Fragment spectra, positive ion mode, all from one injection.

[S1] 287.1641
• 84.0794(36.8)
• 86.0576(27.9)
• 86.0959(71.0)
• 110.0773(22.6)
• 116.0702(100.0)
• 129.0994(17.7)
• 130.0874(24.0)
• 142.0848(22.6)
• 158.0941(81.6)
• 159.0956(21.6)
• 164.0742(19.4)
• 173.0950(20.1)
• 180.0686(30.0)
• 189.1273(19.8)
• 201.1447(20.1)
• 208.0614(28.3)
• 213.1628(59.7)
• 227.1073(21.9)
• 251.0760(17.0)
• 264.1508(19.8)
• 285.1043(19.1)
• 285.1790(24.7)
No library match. No confident formula. Neutral losses: C2H2O3 to 213.1628. By mass alone: 86.0959 C5H12N+, 84.0794 C5H10N+. RT 107 s.

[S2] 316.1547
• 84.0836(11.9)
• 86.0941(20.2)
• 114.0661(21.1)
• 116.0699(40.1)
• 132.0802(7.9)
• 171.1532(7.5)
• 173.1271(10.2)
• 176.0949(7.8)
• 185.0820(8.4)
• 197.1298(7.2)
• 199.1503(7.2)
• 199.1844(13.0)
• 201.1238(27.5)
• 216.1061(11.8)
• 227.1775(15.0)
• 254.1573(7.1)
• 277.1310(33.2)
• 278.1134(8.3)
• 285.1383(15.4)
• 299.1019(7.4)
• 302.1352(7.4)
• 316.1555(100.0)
Tentative composition C18H22NO4+. RT 122 s.

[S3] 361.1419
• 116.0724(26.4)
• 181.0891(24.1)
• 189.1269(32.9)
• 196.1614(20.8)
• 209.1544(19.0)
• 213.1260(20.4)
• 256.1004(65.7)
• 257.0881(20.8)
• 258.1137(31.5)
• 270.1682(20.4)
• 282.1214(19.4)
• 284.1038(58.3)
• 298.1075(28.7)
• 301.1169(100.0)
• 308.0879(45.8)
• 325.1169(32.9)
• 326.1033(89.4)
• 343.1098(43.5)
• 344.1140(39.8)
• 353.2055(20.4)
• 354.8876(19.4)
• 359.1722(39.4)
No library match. No confident formula. Neutral losses: NH3 to 344.1140, H2O + NH3 to 326.1033. By mass alone: 116.0724 C5H10NO2+. RT 171 s.

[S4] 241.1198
• 84.0812(29.9) <C5H10N+>
• 117.0736(11.3)
• 121.0721(11.7)
• 124.1194(13.1)
• 134.0951(100.0) <C9H12N+>
• 138.0424(13.1)
• 138.0554(11.3) <C7H8NO2+>
• 140.0707(15.8) <C7H10NO2+>
• 146.0155(12.0)
• 148.0507(11.0)
• 161.0609(14.8) <C10H9O2+>
• 166.0856(11.0) <C9H12NO2+>
• 169.0969(15.8) <C8H13N2O2+>
• 178.0939(13.7)
• 193.0340(14.1)
• 194.1109(11.7)
• 195.1184(11.0)
• 197.1323(69.8)
• 198.1275(29.6)
• 200.0960(12.4)
• 201.0331(12.7)
• 241.1191(23.0) <C11H17N2O4+ precursor>
Tentative composition C11H17N2O4+. A better scan would help confirm this. RT 121 s.

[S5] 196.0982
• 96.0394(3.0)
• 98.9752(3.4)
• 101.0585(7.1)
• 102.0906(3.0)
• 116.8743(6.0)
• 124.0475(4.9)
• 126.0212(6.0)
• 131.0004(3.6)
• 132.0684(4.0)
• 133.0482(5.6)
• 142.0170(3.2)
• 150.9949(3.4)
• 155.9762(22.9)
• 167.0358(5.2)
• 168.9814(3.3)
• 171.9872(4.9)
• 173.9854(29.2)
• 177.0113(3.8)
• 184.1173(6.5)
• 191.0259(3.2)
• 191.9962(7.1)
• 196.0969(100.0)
The ion is C10H14NO3+. A better scan would help confirm this. RT 48 s.

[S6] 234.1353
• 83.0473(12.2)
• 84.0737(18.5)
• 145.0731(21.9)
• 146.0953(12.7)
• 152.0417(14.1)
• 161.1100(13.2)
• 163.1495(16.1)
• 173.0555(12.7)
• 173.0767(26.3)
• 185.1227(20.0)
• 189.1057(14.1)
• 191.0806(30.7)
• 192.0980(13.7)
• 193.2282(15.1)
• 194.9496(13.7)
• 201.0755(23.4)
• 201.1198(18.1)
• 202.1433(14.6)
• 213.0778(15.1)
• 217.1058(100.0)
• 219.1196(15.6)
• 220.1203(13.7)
The ion is C10H20NO5+. A better scan would help confirm this. Much of the strong signal is not assigned to this ion. RT 167 s.

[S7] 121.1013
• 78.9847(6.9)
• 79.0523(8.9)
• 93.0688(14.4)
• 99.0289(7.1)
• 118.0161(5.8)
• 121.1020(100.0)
The ion is C9H13+. RT 156 s.

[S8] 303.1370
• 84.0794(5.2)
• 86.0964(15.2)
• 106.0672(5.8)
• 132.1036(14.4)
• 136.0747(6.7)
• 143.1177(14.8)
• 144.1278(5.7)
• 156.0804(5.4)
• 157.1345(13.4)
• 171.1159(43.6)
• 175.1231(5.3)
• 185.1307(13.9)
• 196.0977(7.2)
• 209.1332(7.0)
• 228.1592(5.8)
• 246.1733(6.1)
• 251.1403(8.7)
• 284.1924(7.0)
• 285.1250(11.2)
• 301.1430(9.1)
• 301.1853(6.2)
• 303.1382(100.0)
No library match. Candidate ion formulas, none certain: C13H23N2O4S+, score 0.21. Neutral losses: H2O to 285.1250. By mass alone: 132.1036 C6H14NO2+, 86.0964 C5H12N+, 84.0794 C5H10N+. RT 134 s.

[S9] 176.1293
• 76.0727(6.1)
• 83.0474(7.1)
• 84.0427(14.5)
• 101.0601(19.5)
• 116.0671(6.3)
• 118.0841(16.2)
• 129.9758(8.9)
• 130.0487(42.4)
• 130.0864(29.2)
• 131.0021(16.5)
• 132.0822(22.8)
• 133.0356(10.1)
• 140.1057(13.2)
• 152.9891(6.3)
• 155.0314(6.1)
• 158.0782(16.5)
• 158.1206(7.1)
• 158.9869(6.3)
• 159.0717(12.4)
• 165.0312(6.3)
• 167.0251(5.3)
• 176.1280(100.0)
The ion is C8H18NO3+. A better scan would help confirm this. RT 35 s.

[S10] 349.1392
• 84.0805(17.5) <C5H10N+>
• 90.0540(15.2) <C3H8NO2+>
• 133.0755(19.1) <C8H9N2+>
• 149.0625(25.8)
• 168.0834(21.7)
• 180.0823(40.7) <C13H10N+>
• 188.0702(21.9) <C11H10NO2+>
• 208.0756(28.1) <C14H10NO+>
• 216.1100(15.0)
• 221.1017(15.5) <C9H17O6+>
• 226.0896(15.5)
• 243.0764(18.0) <C13H11N2O3+>
• 244.0836(18.0) <C10H14NO6+>
• 254.0820(29.9) <C15H12NO3+>
• 255.0817(24.5)
• 271.1091(31.2) <C15H15N2O3+>
• 311.0877(17.3)
• 329.2165(15.2)
• 331.1303(100.0) <C17H19N2O5+>
• 347.1502(27.6)
• 347.1908(16.7)
• 349.1357(22.2)
Tentative composition C17H21N2O6+. A better scan would help confirm this. RT 141 s.

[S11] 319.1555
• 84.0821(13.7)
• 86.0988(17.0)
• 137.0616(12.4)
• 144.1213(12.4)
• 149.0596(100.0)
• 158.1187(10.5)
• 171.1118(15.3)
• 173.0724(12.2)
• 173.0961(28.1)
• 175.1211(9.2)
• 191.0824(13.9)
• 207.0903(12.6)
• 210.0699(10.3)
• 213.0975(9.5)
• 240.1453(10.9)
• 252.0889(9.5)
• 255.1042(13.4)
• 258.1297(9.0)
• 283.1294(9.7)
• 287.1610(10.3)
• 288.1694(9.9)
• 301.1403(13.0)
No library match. No confident formula. Neutral losses: C6H10O4 to 173.0961. By mass alone: 84.0821 C5H10N+. RT 149 s.

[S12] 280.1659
• 84.0810(35.9) <C5H10N+>
• 86.0949(15.3) <C5H12N+>
• 95.0857(11.4) <C7H11+>
• 112.0516(35.7) <C4H6N3O+>
• 116.0700(76.7) <C5H10NO2+>
• 120.0793(15.8) <C8H10N+>
• 129.0552(14.0) <C6H9O3+>
• 136.0766(100.0) <C8H10NO+>
• 145.0746(11.1) <C9H9N2+>
• 150.0765(17.6)
• 152.0552(14.2)
• 152.0687(11.9)
• 153.0652(14.0) <C7H9N2O2+>
• 176.0718(24.3) <C10H10NO2+>
• 177.1051(13.2)
• 202.1113(11.1)
• 235.1121(27.9)
• 246.1134(11.9)
• 260.1517(37.5)
• 262.1086(35.1)
• 265.1240(14.0)
• 280.1683(95.1) <C14H22N3O3+ precursor>
Tentative composition C14H22N3O3+. RT 103 s.

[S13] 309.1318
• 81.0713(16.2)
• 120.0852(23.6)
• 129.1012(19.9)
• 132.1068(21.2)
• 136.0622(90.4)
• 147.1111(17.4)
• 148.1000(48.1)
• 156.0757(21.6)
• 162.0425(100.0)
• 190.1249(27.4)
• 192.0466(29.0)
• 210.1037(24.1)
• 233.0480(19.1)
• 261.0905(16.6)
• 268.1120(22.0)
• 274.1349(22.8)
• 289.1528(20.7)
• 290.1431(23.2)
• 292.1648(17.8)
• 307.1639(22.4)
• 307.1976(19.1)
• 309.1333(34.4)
Tentative composition C12H17N6O4+. A better scan would help confirm this. RT 147 s.

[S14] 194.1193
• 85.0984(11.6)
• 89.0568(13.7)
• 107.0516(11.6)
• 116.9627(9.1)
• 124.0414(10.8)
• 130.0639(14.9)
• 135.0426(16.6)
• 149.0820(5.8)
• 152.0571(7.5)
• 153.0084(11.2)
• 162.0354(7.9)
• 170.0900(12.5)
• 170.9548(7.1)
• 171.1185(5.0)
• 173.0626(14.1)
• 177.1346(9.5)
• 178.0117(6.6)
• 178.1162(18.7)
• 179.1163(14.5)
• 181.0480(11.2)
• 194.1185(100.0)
Tentative composition C11H16NO2+. A better scan would help confirm this. RT 179 s.

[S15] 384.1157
• 86.0955(9.5) <C5H12N+>
• 126.0530(6.8)
• 129.1034(6.5) <C6H13N2O+>
• 136.0617(9.1)
• 162.0810(7.4)
• 176.1093(9.1) <C11H14NO+>
• 188.0557(16.1)
• 206.0658(7.0)
• 215.1355(6.5)
• 234.0603(7.4)
• 252.0743(100.0) <C9H10N5O4+>
• 253.0764(20.0)
• 263.1427(7.5)
• 269.1088(7.5)
• 275.0888(7.8) <C10H15N2O7+>
• 338.1489(6.7)
• 338.6794(6.6)
• 381.6679(10.0)
• 381.6994(8.5)
• 382.1562(14.9)
• 382.1885(17.1)
• 384.1162(52.6) <C14H18N5O8+ precursor>
Tentatively S-N6-succinyladenosine, O=C(O)CC(Nc1ncnc2c1ncn2C1OC(CO)C(O)C1O)C(=O)O (C14H17N5O8, [M+H]+). RT 108 s.
Candidates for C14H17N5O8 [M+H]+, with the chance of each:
- S-N6-succinyladenosine, O=C(O)CC(Nc1ncnc2c1ncn2C1OC(CO)C(O)C1O)C(=O)O (0.60)
- other (0.40)

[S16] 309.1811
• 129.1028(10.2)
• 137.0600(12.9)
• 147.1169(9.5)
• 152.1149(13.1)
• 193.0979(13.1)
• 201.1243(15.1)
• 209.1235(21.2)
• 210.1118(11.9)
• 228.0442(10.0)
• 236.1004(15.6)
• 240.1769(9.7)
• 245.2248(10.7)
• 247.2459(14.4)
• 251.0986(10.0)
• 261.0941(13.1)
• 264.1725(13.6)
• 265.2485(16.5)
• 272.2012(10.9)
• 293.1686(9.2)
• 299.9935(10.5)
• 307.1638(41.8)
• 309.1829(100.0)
Tentative composition C16H25N2O4+. Another ion of the same compound would help confirm this. RT 136 s.

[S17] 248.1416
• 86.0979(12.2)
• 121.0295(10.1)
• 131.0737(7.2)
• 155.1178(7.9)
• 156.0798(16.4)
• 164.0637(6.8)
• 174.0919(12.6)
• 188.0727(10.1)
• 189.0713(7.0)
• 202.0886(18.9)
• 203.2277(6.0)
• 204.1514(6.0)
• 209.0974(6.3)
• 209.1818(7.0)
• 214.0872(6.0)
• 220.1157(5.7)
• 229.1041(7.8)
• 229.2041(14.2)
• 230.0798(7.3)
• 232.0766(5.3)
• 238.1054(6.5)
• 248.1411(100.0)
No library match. No confident formula. Neutral losses: CO2 to 204.1514. By mass alone: 86.0979 C5H12N+. RT 119 s.

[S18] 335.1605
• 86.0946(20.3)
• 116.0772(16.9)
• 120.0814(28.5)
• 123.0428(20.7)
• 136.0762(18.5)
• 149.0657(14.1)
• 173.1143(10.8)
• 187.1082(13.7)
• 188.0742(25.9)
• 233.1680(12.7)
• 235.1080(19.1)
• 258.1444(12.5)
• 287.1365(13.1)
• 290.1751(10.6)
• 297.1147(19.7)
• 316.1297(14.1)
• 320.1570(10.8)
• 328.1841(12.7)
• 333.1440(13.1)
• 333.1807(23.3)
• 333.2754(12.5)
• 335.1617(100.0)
Tentative composition C15H24N2NaO5+. Another ion of the same compound would help confirm this. RT 138 s.

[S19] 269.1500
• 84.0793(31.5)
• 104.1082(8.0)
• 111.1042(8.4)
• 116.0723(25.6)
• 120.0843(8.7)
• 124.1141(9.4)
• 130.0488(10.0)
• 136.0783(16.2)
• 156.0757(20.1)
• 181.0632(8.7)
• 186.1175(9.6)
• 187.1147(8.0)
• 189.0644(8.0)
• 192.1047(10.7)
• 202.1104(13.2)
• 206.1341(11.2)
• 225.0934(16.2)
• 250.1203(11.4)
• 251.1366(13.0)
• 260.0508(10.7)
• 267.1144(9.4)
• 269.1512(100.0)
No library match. No confident formula. By mass alone: 116.0723 C5H10NO2+, 104.1082 C5H14NO+, 84.0793 C5H10N+. RT 106 s.

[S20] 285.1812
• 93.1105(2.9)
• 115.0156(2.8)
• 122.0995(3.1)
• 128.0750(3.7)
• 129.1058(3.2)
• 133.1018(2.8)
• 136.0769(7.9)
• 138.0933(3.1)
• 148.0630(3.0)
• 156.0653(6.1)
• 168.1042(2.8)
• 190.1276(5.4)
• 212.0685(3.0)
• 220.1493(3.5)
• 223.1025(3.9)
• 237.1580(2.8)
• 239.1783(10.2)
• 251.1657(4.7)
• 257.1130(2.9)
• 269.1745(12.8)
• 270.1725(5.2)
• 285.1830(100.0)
Tentative composition C14H25N2O4+. Another ion of the same compound would help confirm this. RT 160 s.

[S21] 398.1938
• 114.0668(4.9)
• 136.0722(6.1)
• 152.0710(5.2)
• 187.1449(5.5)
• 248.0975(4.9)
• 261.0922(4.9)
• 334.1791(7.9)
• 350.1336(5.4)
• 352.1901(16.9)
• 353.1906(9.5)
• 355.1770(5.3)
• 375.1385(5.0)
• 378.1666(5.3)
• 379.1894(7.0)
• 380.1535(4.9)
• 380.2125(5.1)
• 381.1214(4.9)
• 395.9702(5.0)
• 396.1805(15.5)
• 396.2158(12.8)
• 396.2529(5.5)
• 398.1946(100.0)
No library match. No confident formula. Neutral losses: CH2O2 to 352.1901, CH2O2 + H2O to 334.1791. RT 134 s.

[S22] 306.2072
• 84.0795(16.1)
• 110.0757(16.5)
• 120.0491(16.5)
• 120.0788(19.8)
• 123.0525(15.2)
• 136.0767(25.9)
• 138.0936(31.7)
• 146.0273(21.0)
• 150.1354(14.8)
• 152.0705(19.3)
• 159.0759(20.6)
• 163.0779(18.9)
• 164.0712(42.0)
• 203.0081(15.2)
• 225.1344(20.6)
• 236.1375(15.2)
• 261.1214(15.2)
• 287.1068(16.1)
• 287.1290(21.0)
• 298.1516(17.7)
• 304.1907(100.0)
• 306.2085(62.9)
Tentative composition C18H28NO3+. Much of the strong signal is not assigned to this ion. RT 177 s.

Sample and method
Source: Mus musculus
Mass spectrometer: maXis
Preparation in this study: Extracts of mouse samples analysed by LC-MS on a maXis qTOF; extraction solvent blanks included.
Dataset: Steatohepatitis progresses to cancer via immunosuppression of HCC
